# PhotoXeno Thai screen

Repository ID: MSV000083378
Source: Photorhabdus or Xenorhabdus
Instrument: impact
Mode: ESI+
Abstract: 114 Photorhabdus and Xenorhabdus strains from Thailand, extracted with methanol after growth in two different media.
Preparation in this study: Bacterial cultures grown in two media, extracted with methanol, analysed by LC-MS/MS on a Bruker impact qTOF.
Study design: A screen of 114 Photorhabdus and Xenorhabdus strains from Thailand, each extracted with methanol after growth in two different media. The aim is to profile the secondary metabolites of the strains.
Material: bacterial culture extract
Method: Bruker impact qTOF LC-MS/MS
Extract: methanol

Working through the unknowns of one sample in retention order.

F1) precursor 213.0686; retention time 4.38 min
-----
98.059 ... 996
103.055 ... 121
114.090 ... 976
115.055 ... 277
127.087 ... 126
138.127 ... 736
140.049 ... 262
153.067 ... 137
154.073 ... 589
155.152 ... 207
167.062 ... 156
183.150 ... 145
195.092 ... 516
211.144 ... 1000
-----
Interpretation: Losses from the precursor: CH2O2 to 167.062. No confident formula. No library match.

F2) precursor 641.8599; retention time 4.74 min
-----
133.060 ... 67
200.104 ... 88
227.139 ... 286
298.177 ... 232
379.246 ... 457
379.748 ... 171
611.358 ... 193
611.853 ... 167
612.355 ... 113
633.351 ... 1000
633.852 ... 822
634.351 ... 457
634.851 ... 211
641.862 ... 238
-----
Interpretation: Losses from the precursor: CH2O to 611.853. No confident formula. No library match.

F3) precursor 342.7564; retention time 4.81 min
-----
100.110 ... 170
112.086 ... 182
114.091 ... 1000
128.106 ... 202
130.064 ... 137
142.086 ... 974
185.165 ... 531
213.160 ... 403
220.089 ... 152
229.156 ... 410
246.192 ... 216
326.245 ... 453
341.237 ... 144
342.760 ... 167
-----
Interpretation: Low-mass fragments fit 100.110 C6H14N+. No confident formula. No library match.
